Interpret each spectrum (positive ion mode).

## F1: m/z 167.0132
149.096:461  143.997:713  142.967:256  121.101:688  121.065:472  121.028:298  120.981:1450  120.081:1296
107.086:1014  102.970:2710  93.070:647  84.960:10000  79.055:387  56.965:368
Reads as inorganic or metal-containing ion. Observed at 0.9 min.

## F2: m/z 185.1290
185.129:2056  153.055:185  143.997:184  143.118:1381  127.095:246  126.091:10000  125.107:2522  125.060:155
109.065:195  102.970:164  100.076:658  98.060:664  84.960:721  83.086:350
C9H17N2O2+; most likely C9H16N2O2 as [M+H]+. No structure assigned. Observed at 0.9 min.
Peak formulas, by exact mass: m/z 185.129 precursor | m/z 143.118 C7H15N2O+ (loss of C2H2O) | m/z 126.091 C7H12NO+ (loss of C2H5NO) | m/z 125.107 C7H13N2+ (loss of C2H4O2) | m/z 100.076 C5H10NO+ (loss of C4H7NO) | m/z 98.060 C5H8NO+ (loss of C4H9NO)
Ranked candidates for C9H16N2O2 [M+H]+: N-[3-(2-oxopyrrolidin-1-yl)propyl]acetamide, CC(=O)NCCCN1CCCC1=O (0.26) | not listed (0.74)

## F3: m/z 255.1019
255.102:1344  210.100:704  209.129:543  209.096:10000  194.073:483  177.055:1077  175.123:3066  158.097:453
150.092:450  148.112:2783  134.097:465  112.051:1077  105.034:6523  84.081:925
Likely Ketoprofen, CC(C(=O)O)c1cccc(C(=O)c2ccccc2)c1 or a close isomer (C16H14O3, [M+H]+). Observed at 0.9 min.
Peak formulas, by exact mass: m/z 255.102 precursor | m/z 209.096 C15H13O+ (loss of CH2O2) | m/z 177.055 C10H9O3+ (loss of C6H6) | m/z 105.034 C7H5O+
Ranked candidates for C16H14O3 [M+H]+: Ketoprofen, CC(C(=O)O)c1cccc(C(=O)c2ccccc2)c1 (0.49) | 1-(4-benzoylphenyl)-2-hydroxypropan-1-one, CC(O)C(=O)c1ccc(C(=O)c2ccccc2)cc1 (0.09) | not listed (0.42)

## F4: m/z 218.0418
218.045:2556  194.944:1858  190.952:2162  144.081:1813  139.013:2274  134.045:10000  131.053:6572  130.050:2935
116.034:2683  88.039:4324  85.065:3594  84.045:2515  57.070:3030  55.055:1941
Ion formula probably C9H9NNaO4+. This ion alone may not settle the call. Observed at 1.0 min.

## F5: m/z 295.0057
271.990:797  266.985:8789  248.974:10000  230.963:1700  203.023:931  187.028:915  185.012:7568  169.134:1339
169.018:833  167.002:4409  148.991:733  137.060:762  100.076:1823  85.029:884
Small ions: 85.029 C4H5O2+. No confident formula. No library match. Observed at 1.0 min.

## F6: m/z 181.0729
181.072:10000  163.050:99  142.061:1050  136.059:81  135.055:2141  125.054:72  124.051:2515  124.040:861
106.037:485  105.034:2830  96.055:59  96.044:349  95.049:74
Ion formula C7H9N4O2+; adduct and structure open. Observed at 1.1 min.

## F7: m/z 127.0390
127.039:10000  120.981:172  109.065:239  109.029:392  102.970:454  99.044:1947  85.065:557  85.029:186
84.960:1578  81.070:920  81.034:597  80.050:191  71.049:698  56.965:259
Ion formula C6H7O3+; adduct and structure open. Observed at 1.1 min.

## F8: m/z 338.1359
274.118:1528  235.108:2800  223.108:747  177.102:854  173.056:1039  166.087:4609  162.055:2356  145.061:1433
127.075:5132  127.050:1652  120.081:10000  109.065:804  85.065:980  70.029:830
C15H20N3O6+; most likely C15H19N3O6 as [M+H]+. No structure assigned. A better scan would help confirm this. Observed at 1.2 min.
Peak formulas, by exact mass: m/z 274.118 C14H16N3O3+ (loss of CH2O2 + H2O) | m/z 235.108 C12H15N2O3+ | m/z 223.108 C11H15N2O3+ | m/z 177.102 C10H13N2O+ | m/z 173.056 C6H9N2O4+ | m/z 166.087 C9H12NO2+ | m/z 162.055 C9H8NO2+ | m/z 145.061 C5H9N2O3+ | m/z 127.075 C7H11O2+ | m/z 127.050 C5H7N2O2+ | m/z 120.081 C8H10N+ | m/z 109.065 C7H9O+ | m/z 85.065 C5H9O+ | m/z 70.029 C3H4NO+
Ranked candidates for C15H19N3O6 [M+H]+: Asp-Gly-Phe, NC(CC(=O)O)C(=O)NCC(=O)NC(Cc1ccccc1)C(=O)O (0.18) | not listed (0.82)

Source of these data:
Species: Homo sapiens
MS platform: Q Exactive
Material: urine
Method: C18 positive ESI, Q Exactive
Extract: methanol
Clinical group: healthy
Study: Amerindians UrbanizationGradient
Tags: feces, urine, skin, urban
Accession: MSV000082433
